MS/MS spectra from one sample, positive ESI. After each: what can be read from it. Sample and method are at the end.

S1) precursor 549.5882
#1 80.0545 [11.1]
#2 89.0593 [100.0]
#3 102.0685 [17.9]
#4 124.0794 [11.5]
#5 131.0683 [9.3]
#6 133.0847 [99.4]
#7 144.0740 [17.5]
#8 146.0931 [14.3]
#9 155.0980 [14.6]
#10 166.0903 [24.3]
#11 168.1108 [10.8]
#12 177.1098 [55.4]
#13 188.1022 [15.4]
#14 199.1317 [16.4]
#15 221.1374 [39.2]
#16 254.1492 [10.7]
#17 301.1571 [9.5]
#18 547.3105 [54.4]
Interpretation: Low-mass fragments fit 89.0593 C4H9O2+. Possible markers: 89.0593 (polyethylene glycol unit). No confident formula. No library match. Eluted at 253 s.

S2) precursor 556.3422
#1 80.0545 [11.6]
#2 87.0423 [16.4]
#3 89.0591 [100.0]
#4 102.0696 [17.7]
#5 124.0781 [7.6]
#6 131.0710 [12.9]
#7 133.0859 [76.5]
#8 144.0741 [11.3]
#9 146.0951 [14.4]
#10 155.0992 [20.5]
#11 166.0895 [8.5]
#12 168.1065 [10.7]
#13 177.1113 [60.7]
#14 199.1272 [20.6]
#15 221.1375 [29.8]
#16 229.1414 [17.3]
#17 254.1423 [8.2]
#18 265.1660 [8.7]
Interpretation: Low-mass fragments fit 146.0951 C10H12N+, 133.0859 C6H13O3+, 89.0591 C4H9O2+. Possible markers: 133.0859 (polyethylene glycol unit), 89.0591 (polyethylene glycol unit). No confident formula. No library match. Eluted at 254 s.

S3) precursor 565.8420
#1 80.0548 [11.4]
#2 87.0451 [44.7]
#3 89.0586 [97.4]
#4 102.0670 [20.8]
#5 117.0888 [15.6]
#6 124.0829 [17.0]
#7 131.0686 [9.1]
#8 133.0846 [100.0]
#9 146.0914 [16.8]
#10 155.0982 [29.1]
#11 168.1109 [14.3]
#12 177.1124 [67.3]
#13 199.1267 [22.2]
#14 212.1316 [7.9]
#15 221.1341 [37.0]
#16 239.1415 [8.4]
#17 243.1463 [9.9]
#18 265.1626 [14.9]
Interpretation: Low-mass fragments fit 146.0914 C5H12N3O2+, 89.0586 C4H9O2+. Possible markers: 89.0586 (polyethylene glycol unit). No confident formula. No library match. Eluted at 254 s.

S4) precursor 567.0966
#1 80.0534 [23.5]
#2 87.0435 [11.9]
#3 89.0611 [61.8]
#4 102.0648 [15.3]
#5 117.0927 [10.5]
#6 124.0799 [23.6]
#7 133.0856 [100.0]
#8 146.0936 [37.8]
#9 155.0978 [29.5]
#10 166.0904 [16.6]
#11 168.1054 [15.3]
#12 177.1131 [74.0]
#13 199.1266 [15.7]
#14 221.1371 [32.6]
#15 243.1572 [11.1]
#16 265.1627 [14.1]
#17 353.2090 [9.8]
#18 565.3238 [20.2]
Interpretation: Low-mass fragments fit 133.0856 C6H13O3+, 102.0648 C3H8N3O+, 87.0435 C4H7O2+. Possible markers: 133.0856 (polyethylene glycol unit). No confident formula. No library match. Eluted at 255 s.

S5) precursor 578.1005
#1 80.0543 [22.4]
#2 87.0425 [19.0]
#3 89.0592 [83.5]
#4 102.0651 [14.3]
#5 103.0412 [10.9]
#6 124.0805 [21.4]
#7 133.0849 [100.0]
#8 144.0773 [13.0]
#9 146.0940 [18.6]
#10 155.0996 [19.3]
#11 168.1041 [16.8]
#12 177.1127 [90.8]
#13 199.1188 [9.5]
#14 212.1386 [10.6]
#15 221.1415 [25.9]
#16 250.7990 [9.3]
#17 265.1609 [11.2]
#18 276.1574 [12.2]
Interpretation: Low-mass fragments fit 102.0651 C3H8N3O+, 89.0592 C4H9O2+. Possible markers: 89.0592 (polyethylene glycol unit). No confident formula. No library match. Eluted at 255 s.

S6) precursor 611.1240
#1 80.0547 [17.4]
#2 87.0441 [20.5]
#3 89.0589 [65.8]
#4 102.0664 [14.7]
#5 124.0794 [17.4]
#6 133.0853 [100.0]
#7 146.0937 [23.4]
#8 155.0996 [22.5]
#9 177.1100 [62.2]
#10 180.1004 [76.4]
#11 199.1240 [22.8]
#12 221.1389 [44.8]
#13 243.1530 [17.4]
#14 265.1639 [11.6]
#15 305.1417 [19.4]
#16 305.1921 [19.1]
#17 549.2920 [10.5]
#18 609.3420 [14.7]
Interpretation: Low-mass fragments fit 89.0589 C4H9O2+, 87.0441 C4H7O2+. Possible markers: 89.0589 (polyethylene glycol unit). No confident formula. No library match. Eluted at 257 s.

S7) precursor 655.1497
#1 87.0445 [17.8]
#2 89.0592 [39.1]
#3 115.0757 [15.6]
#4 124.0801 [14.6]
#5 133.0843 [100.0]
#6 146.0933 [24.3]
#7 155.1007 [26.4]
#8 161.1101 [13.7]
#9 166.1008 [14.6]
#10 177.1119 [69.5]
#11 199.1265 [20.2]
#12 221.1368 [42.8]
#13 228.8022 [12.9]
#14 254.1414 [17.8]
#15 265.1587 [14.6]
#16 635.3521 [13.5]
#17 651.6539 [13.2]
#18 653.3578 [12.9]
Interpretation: Low-mass fragments fit 115.0757 C6H11O2+, 89.0592 C4H9O2+, 87.0445 C4H7O2+. Possible markers: 89.0592 (polyethylene glycol unit). No confident formula. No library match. Eluted at 260 s.

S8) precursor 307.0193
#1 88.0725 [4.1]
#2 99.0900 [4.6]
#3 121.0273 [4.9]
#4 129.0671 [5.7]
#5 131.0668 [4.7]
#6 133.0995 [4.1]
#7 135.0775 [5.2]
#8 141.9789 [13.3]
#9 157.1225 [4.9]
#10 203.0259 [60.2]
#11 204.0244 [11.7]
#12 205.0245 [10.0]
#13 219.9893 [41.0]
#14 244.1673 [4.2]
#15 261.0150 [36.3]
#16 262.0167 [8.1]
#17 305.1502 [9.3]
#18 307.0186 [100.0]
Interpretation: Ion C13H11N2O3S2+, likely [M+H]+ of C13H10N2O3S2; structure open. Likely class: Carboxylic acids and derivatives. This scan alone may not settle the call. Estimated probability 0.92. Eluted at 264 s.
Peak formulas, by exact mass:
- 307.0186 C13H11N2O3S2+ (precursor)
- 261.0150 C12H9N2OS2+ (CH2O2 lost)
- 203.0259 C10H7N2OS+
- 121.0273 C7H5O2+
Structure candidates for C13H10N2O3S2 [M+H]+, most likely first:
- O=C(O)C1CSC(c2csc(-c3ccccc3O)n2)=N1 (0.48)
- C=COc1ccc2nc(C3=NC(C(=O)O)CS3)sc2c1 (0.05)
- O=C(O)C1CSC(C=Cc2nc3ccc(O)cc3s2)=N1 (0.03)
- other (0.44)

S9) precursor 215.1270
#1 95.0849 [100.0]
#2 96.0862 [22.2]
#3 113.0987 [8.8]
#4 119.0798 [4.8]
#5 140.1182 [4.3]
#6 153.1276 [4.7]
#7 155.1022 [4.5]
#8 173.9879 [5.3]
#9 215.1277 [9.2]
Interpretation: Composition C11H19O4+; not identified further. This scan alone may not settle the call. Estimated probability 0.97. Eluted at 265 s.
Peak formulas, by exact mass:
- 215.1277 C11H19O4+ (precursor)
- 153.1276 C10H17O+ (CH2O3 lost)
- 95.0849 C7H11+

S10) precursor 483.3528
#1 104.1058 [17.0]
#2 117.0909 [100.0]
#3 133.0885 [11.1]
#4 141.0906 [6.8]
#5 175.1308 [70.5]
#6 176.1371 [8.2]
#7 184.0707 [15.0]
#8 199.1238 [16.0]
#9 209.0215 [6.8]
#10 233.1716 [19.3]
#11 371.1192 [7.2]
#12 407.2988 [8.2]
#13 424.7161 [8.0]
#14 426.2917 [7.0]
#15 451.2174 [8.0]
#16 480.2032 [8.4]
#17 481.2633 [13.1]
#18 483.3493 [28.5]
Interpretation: Likely PPG (8), CC(O)COC(C)COC(C)COC(C)COC(C)COC(C)COC(C)COC(C)CO (C24H50O9, [M+H]+). Eluted at 271 s.

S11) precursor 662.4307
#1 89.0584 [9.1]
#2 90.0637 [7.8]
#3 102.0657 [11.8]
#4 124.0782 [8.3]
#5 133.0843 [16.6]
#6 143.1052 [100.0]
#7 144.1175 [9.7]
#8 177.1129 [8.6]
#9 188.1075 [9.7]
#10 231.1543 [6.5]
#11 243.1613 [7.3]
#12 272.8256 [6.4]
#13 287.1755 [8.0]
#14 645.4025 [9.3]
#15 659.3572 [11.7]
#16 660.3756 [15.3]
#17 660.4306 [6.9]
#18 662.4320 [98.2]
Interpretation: Composition C30H64NO14+; not identified further. This scan alone may not settle the call. Estimated probability 0.90. Eluted at 272 s.
Peak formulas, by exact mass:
- 662.4320 C30H64NO14+ (precursor)
- 645.4025 C30H61O14+ (NH3 lost)
- 143.1052 C8H15O2+
- 133.0843 C6H13O3+
- 89.0584 C4H9O2+

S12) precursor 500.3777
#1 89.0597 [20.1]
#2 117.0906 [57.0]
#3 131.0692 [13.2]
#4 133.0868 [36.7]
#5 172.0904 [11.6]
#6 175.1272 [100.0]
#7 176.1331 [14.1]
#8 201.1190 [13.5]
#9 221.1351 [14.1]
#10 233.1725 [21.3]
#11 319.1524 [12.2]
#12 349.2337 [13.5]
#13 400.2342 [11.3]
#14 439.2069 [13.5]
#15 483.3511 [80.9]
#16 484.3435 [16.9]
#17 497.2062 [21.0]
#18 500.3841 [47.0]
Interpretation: Tentative composition C24H54NO9+. This scan alone may not settle the call. Eluted at 272 s.

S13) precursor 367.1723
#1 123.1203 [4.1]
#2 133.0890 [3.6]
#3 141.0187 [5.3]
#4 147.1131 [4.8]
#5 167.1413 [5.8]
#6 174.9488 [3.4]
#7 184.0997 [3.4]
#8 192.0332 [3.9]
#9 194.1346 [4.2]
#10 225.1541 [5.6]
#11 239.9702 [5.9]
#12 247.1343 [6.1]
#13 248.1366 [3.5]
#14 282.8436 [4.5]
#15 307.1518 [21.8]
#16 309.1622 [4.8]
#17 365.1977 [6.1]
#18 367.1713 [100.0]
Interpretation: Tentative composition C17H28NaO7+. Eluted at 273 s.

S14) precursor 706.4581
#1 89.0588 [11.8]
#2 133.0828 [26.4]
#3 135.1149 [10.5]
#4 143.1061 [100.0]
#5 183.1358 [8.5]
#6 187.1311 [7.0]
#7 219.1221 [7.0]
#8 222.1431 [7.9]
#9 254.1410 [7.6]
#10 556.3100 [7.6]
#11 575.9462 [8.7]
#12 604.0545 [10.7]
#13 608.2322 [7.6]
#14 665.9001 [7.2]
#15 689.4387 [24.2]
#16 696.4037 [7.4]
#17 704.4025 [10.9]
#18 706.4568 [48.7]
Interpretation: Tentative composition C32H68NO15+. This scan alone may not settle the call. Estimated probability 0.79. Eluted at 274 s.
Peak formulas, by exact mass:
- 706.4568 C32H68NO15+ (precursor)
- 219.1221 C10H19O5+
- 187.1311 C10H19O3+
- 143.1061 C8H15O2+
- 89.0588 C4H9O2+

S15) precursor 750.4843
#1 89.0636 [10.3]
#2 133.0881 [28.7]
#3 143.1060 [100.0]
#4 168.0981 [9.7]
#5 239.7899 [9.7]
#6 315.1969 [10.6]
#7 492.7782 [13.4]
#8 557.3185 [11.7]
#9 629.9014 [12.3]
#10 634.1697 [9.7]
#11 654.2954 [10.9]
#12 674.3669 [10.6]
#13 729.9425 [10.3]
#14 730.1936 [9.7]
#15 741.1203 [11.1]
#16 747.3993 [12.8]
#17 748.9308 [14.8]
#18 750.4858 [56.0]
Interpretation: Tentative composition C34H72NO16+. This scan alone may not settle the call. Estimated probability 0.80. Eluted at 275 s.
Peak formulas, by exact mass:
- 750.4858 C34H72NO16+ (precursor)
- 315.1969 C23H25N+•
- 143.1060 C8H15O2+

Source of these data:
Species: Homo sapiens
Instrument: maXis impact HD
Study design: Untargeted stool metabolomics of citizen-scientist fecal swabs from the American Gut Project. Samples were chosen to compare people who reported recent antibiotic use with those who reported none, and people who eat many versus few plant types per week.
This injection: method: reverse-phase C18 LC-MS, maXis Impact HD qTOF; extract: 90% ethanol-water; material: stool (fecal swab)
Project: American Gut Phase 1 - Metabolomics
Tags: human, stool, fecal, metabolome
